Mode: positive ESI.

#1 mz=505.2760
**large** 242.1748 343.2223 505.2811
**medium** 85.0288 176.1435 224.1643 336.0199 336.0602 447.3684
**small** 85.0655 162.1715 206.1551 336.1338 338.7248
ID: Precursor loses C6H10O5 to 343.2223. By mass alone: 85.0288 C4H5O2+. No formula scored well. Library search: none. It comes off at 211 s.

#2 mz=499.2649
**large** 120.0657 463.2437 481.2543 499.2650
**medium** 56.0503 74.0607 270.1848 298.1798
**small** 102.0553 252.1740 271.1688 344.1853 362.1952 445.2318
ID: Precursor loses H2O to 481.2543, 2 H2O to 463.2437. Formula candidates: C24H39N2O9+ (95% of fragment height). Under C24H39N2O9+: assigned ions: 481.2543 C24H37N2O8+, 463.2437 C24H35N2O7+, 445.2318 C24H33N2O6+, 270.1848 C18H24NO+, 252.1740 C18H22N+, 120.0657 C4H10NO3+, 74.0607 C3H8NO+, 56.0503 C3H6N+. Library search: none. It comes off at 230 s.

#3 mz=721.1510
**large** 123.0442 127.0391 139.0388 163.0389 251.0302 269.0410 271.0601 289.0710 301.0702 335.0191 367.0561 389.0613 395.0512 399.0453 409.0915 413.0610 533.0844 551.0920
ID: Formula candidates: C37H30NaO14+ (100% of fragment height). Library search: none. It comes off at 116 s.

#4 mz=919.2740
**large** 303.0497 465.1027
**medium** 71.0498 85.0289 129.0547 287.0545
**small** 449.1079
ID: [M+H]+ of C39H50O25; a weak lead is CC1OC(OCC2OC(OC3C(Oc4c(-c5ccc(O)c(O)c5)oc5cc(OC6OC(C)C(O)C(O)C6O)cc(O)c5c4=O)OC(CO)C(O)C3O)C(O)C(O)C2O)C(O)C(O)C1O or something close to it. Class: Flavonoids. Confidence 0.53. It comes off at 115 s.
Peak assignments: 71.0498 C4H7O+; 85.0289 C4H5O2+; 129.0547 C6H9O3+; 287.0545 C15H11O6+; 303.0497 C15H11O7+; 449.1079 C21H21O11+; 465.1027 C21H21O12+
Candidates for C39H50O25 [M+H]+, with the chance of each: CC1OC(OCC2OC(Oc3c(-c4ccc(O)c(O)c4)oc4cc(OC5OC(CO)C(O)C(O)C5O)cc(O)c4c3=O)C(OC3OC(C)C(O)C(O)C3O)C(O)C2O)C(O)C(O)C1O, p=0.24; Quercetin 3-(glucosyl-(1->4)-rhamnoside) 7-rutinoside, CC1OC(OCC2OC(Oc3cc(O)c4c(=O)c(OC5OC(C)C(OC6OC(CO)C(O)C(O)C6O)C(O)C5O)c(-c5ccc(O)c(O)c5)oc4c3)C(O)C(O)C2O)C(O)C(O)C1O, p=0.14; CC1OC(OCC2OC(OC3C(Oc4c(-c5ccc(O)c(O)c5)oc5cc(OC6OC(C)C(O)C(O)C6O)cc(O)c5c4=O)OC(CO)C(O)C3O)C(O)C(O)C2O)C(O)C(O)C1O, p=0.06; something else, p=0.56

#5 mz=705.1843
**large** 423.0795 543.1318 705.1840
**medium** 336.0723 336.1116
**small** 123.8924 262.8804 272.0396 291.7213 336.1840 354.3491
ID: Ion C27H38NaO20+, likely [M+Na]+ of C27H38O20; structure open. This scan alone may not settle the call. Confidence 0.88. It comes off at 109 s.
Peak assignments: 423.0795 C15H19O14+; 543.1318 C21H28NaO15+; 705.1840 C27H38NaO20+ precursor

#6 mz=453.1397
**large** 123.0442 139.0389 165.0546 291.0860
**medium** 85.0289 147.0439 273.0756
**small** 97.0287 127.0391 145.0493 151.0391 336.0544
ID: [M+H]+ of C21H24O11; a weak lead is Catechin 7-O-glucopyranoside, OCC1OC(Oc2cc(O)c3c(c2)OC(c2ccc(O)c(O)c2)C(O)C3)C(O)C(O)C1O or something close to it. Confidence 0.52. It comes off at 124 s.
Peak assignments: 85.0289 C4H5O2+; 123.0442 C7H7O2+; 139.0389 C7H7O3+; 147.0439 C9H7O2+; 151.0391 C8H7O3+; 165.0546 C9H9O3+; 273.0756 C15H13O5+; 291.0860 C15H15O6+
Candidates for C21H24O11 [M+H]+, with the chance of each: Catechin 7-O-glucopyranoside, OCC1OC(Oc2cc(O)c3c(c2)OC(c2ccc(O)c(O)c2)C(O)C3)C(O)C(O)C1O, p=0.31; Catechin-5-O-glucoside, OCC1OC(Oc2cc(O)cc3c2CC(O)C(c2ccc(O)c(O)c2)O3)C(O)C(O)C1O, p=0.17; Catechin 4'-O-glucopyranoside, OCC1OC(Oc2ccc(C3Oc4cc(O)cc(O)c4CC3O)cc2O)C(O)C(O)C1O, p=0.07; Catechin 3'-glucoside, OCC1OC(Oc2cc(C3Oc4cc(O)cc(O)c4CC3O)ccc2O)C(O)C(O)C1O, p=0.05; something else, p=0.40

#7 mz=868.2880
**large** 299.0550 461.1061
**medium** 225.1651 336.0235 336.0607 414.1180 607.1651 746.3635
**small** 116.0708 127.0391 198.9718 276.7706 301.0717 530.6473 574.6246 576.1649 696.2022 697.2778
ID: Ion formula probably C39H50NO21+. Confidence 0.75. It comes off at 205 s.
Peak assignments: 225.1651 C17H21+; 299.0550 C16H11O6+; 336.0607 C19H12O6+•; 414.1180 C21H20NO8+; 461.1061 C22H21O11+; 576.1649 C16H34NO21+; 607.1651 C28H31O15+; 696.2022 C27H38NO20+
Candidates for C39H49NO21 [M+H]+, with the chance of each: CC1OC(OCC2OC(Oc3c(-c4ccc(O)cc4)oc4c(CN5CCCC(O)C5=O)c(O)cc(O)c4c3=O)C(OC3OC(C)C(O)C(O)C3O)C(O)C2O)C(O)C(O)C1O, p=0.29; something else, p=0.71

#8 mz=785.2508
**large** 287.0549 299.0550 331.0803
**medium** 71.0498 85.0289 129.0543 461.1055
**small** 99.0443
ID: Ion formula probably C35H45O20+. Confidence 0.63. It comes off at 258 s.
Peak assignments: 71.0498 C4H7O+; 85.0289 C4H5O2+; 99.0443 C5H7O2+; 129.0543 C6H9O3+; 287.0549 C15H11O6+; 299.0550 C16H11O6+; 331.0803 C17H15O7+; 461.1055 C22H21O11+
Candidates for C35H44O20 [M+H]+, with the chance of each: COc1cc(O)c2c(=O)c(OC3OC(COC4OC(C)C(OC5OC(C)C(O)C(O)C5O)C(O)C4O)C(O)C(O)C3O)c(-c3ccc(O)c(OC)c3)oc2c1, p=0.11; COc1cc(O)c2c(=O)c(OC3OC(COC4OC(C)C(O)C(OC5OC(C)C(O)C(O)C5O)C4O)C(O)C(O)C3O)c(-c3ccc(O)c(OC)c3)oc2c1, p=0.05; something else, p=0.84

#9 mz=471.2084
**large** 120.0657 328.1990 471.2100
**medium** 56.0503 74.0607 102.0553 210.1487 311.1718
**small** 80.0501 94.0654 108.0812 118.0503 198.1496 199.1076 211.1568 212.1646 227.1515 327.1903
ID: By mass alone: 120.0657 C4H10NO3+, 102.0553 C4H8NO2+, 74.0607 C3H8NO+, 56.0503 C3H6N+. No formula scored well. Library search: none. It comes off at 246 s.

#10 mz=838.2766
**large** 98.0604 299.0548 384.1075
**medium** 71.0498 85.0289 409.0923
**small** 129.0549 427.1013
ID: By mass alone: 85.0289 C4H5O2+, 71.0498 C4H7O+. No formula scored well. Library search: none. It comes off at 258 s.

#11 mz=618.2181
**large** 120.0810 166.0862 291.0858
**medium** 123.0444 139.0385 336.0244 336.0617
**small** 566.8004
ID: By mass alone: 120.0810 C8H10N+. Formula candidates: C30H36NO13+ (76% of fragment height). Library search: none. It comes off at 122 s.

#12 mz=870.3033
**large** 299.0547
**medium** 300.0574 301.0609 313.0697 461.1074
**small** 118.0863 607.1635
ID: Ion formula probably C39H52NO21+. Confidence 0.73. It comes off at 216 s.
Peak assignments: 299.0547 C16H11O6+; 313.0697 C17H13O6+; 461.1074 C22H21O11+

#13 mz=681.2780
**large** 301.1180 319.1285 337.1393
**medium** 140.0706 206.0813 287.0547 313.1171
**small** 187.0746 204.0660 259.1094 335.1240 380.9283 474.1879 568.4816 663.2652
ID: Formula candidates: C39H41N2O9+ (84% of fragment height); C34H41N4O11+ (87% of fragment height). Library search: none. It comes off at 260 s.

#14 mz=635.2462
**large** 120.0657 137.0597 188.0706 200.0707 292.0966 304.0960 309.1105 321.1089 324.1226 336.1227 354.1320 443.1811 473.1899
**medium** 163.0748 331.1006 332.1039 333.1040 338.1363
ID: Ion C33H40NaO11+, likely [M+Na]+ of C33H40O11; structure open. Another ion of the same compound would help confirm this. Confidence 0.87. It comes off at 262 s.
Peak assignments: 137.0597 C8H9O2+; 163.0748 C10H11O2+; 304.0960 C16H16O6+•; 321.1089 C18H18NaO4+; 324.1226 C16H20O7+•; 336.1227 C17H20O7+•; 338.1363 C17H22O7+•; 354.1320 C17H22O8+•; 443.1811 C26H28NaO5+

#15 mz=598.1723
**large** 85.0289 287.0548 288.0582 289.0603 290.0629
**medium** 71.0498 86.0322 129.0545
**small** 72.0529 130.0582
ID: By mass alone: 85.0289 C4H5O2+, 71.0498 C4H7O+. No formula scored well. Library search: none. It comes off at 253 s.

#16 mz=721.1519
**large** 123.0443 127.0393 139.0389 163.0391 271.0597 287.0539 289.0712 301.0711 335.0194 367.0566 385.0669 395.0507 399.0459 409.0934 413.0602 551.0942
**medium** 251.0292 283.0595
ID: Formula candidates: C22H33N4O23+ (100% of fragment height). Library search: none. It comes off at 196 s.

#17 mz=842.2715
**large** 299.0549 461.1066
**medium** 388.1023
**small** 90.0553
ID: Ion formula probably C37H48NO21+. Confidence 0.66. It comes off at 116 s.
Peak assignments: 299.0549 C16H11O6+; 388.1023 C19H18NO8+; 461.1066 C22H21O11+

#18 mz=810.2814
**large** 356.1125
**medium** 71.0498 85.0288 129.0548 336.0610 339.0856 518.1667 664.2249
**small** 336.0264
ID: Precursor loses C6H10O4 to 664.2249. By mass alone: 85.0288 C4H5O2+, 71.0498 C4H7O+. No formula scored well. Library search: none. It comes off at 224 s.

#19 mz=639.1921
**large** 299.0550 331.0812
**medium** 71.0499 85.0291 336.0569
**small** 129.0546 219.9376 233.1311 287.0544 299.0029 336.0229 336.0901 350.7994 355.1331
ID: Likely Ombuoside, COc1cc(O)c2c(=O)c(OC3OC(COC4OC(C)C(O)C(O)C4O)C(O)C(O)C3O)c(-c3ccc(OC)c(O)c3)oc2c1 or a close isomer (C29H34O16, [M+H]+). Class: Flavonoids. Confidence 0.73. It comes off at 260 s.
Peak assignments: 71.0499 C4H7O+; 85.0291 C4H5O2+; 129.0546 C6H9O3+; 299.0029 C11H7O10+; 299.0550 C16H11O6+; 331.0812 C17H15O7+

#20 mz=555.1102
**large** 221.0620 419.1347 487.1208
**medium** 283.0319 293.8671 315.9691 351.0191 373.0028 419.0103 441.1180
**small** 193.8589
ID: Ion formula probably C25H24NaO13+. Confidence 0.62. It comes off at 108 s.
Peak assignments: 221.0620 C6H14NaO7+; 419.1347 C21H23O9+

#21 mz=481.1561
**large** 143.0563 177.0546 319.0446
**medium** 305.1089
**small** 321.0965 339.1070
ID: Ion C20H25N4O10+, likely [M+H]+ of C20H24N4O10; structure open. Class: Organooxygen compounds. Confidence 0.89. It comes off at 250 s.
Peak assignments: 143.0563 C4H7N4O2+; 177.0546 C10H9O3+; 305.1089 C10H17N4O7+; 319.0446 C15H11O8+
Candidates for C20H24N4O10 [M+H]+, with the chance of each: COc1cc(C=CC(=O)OCC2OC(Oc3c(N)nc(N)[nH]c3=O)C(O)C(O)C2O)ccc1O (in silico), p=0.09; COc1cc(C=CC(=O)OC2C(CO)OC(Oc3c(N)nc(N)[nH]c3=O)C(O)C2O)ccc1O (in silico), p=0.04; something else, p=0.87

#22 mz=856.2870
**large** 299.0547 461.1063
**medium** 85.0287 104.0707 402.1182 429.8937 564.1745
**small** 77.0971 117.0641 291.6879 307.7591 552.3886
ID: By mass alone: 104.0707 C4H10NO2+, 85.0287 C4H5O2+. No formula scored well. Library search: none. It comes off at 117 s.

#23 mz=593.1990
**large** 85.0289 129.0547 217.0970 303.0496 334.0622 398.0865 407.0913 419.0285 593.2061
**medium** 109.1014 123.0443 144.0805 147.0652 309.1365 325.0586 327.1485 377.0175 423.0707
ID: By mass alone: 144.0805 C10H10N+, 109.1014 C8H13+, 85.0289 C4H5O2+. No formula scored well. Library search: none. It comes off at 229 s.

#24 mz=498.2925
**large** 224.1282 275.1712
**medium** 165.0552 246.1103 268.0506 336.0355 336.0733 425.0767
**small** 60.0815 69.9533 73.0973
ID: Formula candidates: C22H44NO11+ (65% of fragment height). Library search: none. It comes off at 137 s.

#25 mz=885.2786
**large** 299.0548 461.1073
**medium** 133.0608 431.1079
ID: Ion formula probably C39H50NO22+. The selected precursor is its M+1 isotope peak. Confidence 0.64. It comes off at 116 s.

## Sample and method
Organism: Wisteria frutescens
Instrument: Orbitrap Fusion
Setting: botanical garden, adult live plants
Study: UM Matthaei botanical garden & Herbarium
